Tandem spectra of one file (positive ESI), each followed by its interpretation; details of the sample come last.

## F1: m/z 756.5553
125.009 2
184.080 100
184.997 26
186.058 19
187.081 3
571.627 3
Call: Tentative composition C42H79NO8P+. A better scan would help confirm this. Retention time: 25.7 min.

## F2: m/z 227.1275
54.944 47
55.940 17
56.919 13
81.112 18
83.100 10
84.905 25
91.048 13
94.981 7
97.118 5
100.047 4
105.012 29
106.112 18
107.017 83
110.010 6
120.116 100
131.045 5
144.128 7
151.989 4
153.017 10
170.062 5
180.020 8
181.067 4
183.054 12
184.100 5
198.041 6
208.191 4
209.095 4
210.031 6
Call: Composition C12H19O4+; not identified further. A better scan would help confirm this. Retention time: 25.7 min.

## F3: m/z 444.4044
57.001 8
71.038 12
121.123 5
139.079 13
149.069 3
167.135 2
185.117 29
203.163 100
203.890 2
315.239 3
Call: Tentative composition C26H54NO4+. Likely class: Fatty Acyls. Retention time: 25.7 min.
Ranked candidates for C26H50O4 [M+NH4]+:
  0.30 Dioctyl sebacate, CCCCCCCCOC(=O)CCCCCCCCC(=O)OCCCCCCCC
  0.08 bis (2ethylhexyl) sebacate, CCCCC(CC)COC(=O)CCCCCCCCC(=O)OCC(CC)CCCC
  0.62 none of these

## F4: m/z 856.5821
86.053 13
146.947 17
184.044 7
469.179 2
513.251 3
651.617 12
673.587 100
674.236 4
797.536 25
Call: Tentatively the lipid PC 40:6 (C48H84NO8P, [M+Na]+). A better scan would help confirm this. Retention time: 25.8 min.

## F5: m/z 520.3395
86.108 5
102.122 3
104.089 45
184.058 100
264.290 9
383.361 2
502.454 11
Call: Composition C26H51NO7P+; not identified further. A better scan would help confirm this. Retention time: 25.7 min.

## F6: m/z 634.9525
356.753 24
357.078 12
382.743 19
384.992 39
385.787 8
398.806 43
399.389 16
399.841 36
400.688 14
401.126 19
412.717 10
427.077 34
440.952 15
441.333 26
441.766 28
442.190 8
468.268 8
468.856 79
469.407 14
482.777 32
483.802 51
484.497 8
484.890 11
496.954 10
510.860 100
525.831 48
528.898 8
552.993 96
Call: Reads as inorganic or metal-containing ion. Retention time: 25.7 min.

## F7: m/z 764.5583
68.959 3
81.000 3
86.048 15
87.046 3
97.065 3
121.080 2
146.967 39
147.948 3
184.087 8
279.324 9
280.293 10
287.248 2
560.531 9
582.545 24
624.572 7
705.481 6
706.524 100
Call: Tentatively the lipid PC O-34:3 (C42H80NO7P, [M+Na]+). A better scan would help confirm this. Retention time: 25.7 min.

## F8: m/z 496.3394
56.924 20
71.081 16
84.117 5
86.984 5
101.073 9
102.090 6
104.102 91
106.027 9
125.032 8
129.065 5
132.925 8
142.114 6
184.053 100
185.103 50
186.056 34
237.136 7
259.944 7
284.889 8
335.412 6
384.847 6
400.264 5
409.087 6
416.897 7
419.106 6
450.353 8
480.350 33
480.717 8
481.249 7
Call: Tentative composition C24H51NO7P+. Retention time: 25.7 min.

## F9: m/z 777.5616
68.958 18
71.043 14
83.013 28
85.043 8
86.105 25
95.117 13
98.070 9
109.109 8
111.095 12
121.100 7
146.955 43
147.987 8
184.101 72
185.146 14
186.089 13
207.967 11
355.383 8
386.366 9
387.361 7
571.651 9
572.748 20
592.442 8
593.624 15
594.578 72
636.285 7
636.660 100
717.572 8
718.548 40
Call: Tentative composition C45H79NO7P+. What was isolated is the M+1 isotope of that ion. Retention time: 25.7 min.

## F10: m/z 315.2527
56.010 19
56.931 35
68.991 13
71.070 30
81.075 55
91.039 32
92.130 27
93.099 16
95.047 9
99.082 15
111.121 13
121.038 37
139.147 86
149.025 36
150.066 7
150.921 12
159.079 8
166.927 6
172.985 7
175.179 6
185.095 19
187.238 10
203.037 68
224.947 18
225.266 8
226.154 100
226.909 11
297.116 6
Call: Tentative composition C18H35O4+. Some main peaks are unassigned, so the spectrum may be mixed. Retention time: 25.7 min.

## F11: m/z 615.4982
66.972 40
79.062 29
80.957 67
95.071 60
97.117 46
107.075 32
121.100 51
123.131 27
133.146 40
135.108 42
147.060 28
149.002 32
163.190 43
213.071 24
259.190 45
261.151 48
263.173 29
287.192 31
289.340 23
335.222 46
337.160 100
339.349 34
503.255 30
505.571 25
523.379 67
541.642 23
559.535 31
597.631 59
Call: Tentative composition C39H67O5+. A better scan would help confirm this. Retention time: 25.8 min.

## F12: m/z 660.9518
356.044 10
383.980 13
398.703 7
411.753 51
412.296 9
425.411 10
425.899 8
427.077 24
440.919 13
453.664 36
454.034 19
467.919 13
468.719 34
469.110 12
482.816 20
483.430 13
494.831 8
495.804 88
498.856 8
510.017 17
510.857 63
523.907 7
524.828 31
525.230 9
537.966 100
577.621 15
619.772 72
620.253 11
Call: Reads as inorganic or metal-containing ion. Retention time: 25.8 min.

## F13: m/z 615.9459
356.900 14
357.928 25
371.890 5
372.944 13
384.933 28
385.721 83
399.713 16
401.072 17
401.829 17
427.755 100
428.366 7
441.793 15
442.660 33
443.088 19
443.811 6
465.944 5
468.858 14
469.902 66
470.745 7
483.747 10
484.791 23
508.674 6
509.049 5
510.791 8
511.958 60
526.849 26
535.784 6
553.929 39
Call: Reads as inorganic or metal-containing ion. Retention time: 25.7 min.

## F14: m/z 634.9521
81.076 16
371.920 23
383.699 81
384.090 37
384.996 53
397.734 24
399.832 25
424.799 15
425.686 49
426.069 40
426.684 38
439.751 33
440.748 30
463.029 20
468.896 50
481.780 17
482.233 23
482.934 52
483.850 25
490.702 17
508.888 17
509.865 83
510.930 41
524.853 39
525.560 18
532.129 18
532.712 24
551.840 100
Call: Reads as inorganic or metal-containing ion. Retention time: 25.7 min.

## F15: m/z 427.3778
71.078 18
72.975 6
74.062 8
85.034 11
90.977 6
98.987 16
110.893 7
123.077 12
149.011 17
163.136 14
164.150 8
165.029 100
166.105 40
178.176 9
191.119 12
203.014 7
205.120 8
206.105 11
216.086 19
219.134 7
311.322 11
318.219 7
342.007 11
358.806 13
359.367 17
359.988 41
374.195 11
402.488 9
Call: Composition C26H51O4+; not identified further. A better scan would help confirm this. Some main peaks are unassigned, so the spectrum may be mixed. Retention time: 25.7 min.

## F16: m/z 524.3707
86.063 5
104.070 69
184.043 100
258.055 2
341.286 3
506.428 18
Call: Tentative composition C26H55NO7P+. Retention time: 25.8 min.

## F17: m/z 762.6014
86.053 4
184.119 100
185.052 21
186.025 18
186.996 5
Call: Tentative composition C42H85NO8P+. Some main peaks are unassigned, so the spectrum may be mixed. Retention time: 25.8 min.

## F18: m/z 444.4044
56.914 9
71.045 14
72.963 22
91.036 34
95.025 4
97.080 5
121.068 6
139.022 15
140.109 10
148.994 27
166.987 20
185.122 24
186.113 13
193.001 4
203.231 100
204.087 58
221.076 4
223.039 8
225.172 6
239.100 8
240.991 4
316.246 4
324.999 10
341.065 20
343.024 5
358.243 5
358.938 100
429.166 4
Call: Tentative composition C26H54NO4+. Some main peaks are unassigned, so the spectrum may be mixed. Retention time: 25.7 min.

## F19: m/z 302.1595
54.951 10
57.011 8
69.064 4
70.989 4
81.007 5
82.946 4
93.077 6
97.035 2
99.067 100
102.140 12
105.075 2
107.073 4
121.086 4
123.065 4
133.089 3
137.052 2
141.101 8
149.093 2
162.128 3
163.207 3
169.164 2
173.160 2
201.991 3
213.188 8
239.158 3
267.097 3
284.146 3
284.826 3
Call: Tentative formulas, best first: C14H24NO6+ (31% of fragment height). If right, neutral C14H23NO6, [M+H]+. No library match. Retention time: 25.8 min.

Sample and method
Sample origin: Homo sapiens
Instrument: Orbitrap Eclipse
Sample: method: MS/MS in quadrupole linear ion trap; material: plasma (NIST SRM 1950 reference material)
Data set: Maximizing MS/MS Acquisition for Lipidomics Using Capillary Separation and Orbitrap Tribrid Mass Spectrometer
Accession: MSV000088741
